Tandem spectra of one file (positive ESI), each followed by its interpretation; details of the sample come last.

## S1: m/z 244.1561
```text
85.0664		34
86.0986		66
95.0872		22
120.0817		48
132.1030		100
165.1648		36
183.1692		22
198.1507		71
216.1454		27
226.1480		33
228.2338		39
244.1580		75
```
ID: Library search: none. Formula: undetermined. Neutral losses: CH2O2 to 198.1507. Fragments with one fitting formula: 165.1648 C12H21+, 95.0872 C7H11+, 85.0664 C5H9O+. It comes off at 4.5 min.

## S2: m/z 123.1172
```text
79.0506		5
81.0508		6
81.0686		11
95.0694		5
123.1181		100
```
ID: Composition C9H15+; not identified further. It comes off at 5.0 min.

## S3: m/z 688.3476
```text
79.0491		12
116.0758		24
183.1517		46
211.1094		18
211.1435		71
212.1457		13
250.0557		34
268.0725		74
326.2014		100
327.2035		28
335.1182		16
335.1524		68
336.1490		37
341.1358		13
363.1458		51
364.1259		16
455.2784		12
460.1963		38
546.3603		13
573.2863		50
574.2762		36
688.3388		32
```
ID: Tentative composition C36H46N7O7+. Estimated probability 0.51. It comes off at 5.0 min.
Assigned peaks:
  688.3388 C36H46N7O7+ precursor
  335.1182 C23H15N2O+
  326.2014 C11H28N5O6+
  211.1435 C11H19N2O2+

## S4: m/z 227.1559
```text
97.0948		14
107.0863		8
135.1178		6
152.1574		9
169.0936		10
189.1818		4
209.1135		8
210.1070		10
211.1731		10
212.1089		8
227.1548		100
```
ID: Tentative composition C15H19N2+. A better scan would help confirm this. It comes off at 5.3 min.

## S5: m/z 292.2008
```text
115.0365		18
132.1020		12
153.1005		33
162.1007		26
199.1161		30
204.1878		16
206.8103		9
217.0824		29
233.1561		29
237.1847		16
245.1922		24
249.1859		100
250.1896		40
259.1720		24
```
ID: Tentative composition C18H27O3+. What was isolated is the M+1 isotope of that ion. Estimated probability 0.75. It comes off at 5.7 min.

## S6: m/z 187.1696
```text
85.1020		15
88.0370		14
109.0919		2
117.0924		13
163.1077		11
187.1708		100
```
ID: Tentative composition C11H23O2+. It comes off at 5.8 min.

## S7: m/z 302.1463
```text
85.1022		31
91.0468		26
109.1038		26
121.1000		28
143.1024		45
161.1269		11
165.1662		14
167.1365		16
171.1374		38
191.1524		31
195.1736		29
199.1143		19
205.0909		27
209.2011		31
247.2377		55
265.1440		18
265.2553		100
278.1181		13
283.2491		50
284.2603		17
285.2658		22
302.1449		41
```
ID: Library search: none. Formula: undetermined. Neutral losses: C2H8NO4P to 161.1269. Fragments with one fitting formula: 85.1022 C6H13+. It comes off at 6.4 min.

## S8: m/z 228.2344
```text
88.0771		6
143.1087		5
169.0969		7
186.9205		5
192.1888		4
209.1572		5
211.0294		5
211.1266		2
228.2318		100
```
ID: Tentative composition C14H30NO+. A better scan would help confirm this. It comes off at 6.4 min.

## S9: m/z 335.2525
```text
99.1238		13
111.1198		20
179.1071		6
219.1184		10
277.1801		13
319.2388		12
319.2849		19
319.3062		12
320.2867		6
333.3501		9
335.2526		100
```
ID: Tentative composition C19H36NaO3+. Another ion of the same compound would help confirm this. It comes off at 6.8 min.

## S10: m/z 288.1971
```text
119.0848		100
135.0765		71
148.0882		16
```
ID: Likely formula C18H22O2 ([M+NH4]+, ion C18H26NO2+). Class: Benzene and substituted derivatives. A better scan would help confirm this. Estimated probability 0.91. It comes off at 6.9 min.
Assigned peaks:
  119.0848 C9H11+

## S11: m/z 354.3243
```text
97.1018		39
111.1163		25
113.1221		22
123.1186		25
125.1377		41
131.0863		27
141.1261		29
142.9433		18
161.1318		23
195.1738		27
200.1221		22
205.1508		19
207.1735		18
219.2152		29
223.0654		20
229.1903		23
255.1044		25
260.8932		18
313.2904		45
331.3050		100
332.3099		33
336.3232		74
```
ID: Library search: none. Formula: undetermined. Fragments with one fitting formula: 111.1163 C8H15+, 97.1018 C7H13+. It comes off at 7.4 min.

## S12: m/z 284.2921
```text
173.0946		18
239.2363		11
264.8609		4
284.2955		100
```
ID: Tentative composition C18H38NO+. It comes off at 7.6 min.

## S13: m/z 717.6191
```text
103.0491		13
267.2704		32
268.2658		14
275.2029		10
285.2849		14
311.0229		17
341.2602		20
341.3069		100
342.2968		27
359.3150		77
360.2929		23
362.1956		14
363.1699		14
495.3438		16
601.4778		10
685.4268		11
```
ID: Likely formula C21H42O4 ([2M+H]+, ion C42H85O8+). Class: Glycerolipids. Another ion of the same compound would help confirm this. Estimated probability 0.89. It comes off at 7.9 min.
Assigned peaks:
  359.3150 C21H43O4+
  341.3069 C21H41O3+
  275.2029 C18H27O2+
  267.2704 C18H35O+

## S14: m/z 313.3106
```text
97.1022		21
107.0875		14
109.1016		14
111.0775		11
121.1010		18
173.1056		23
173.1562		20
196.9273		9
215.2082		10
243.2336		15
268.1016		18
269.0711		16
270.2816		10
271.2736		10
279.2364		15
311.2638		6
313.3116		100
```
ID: Tentative composition C20H41O2+. A better scan would help confirm this. It comes off at 8.7 min.

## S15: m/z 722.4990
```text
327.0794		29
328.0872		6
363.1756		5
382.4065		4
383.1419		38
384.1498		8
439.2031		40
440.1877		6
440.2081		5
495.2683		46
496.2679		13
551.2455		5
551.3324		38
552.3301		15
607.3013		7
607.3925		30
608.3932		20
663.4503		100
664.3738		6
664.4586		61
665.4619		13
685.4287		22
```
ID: Tentative composition C44H69NO5P+. Estimated probability 0.58. It comes off at 9.0 min.
Assigned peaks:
  663.4503 C42H64O4P+ loss of C2H5NO
  607.3925 C38H56O4P+
  551.3324 C34H48O4P+
  495.2683 C30H40O4P+
  439.2031 C26H32O4P+
  382.4065 C25H52NO+

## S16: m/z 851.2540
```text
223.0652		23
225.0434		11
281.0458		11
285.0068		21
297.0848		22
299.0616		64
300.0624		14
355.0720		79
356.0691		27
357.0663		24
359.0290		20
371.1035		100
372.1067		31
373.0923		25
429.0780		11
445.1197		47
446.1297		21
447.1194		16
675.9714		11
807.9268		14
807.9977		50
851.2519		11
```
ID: Likely siloxane background ion. Estimated probability 0.95. It comes off at 9.5 min.

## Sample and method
Species: Staphylococcus warneri
MS platform: maXis
Setting: healthy human skin isolate
Medium: Tryptic Soy Broth
Material: bacterial culture supernatant extract
Extract: methanol
Data set: Staphylococcus healthy skin isolates
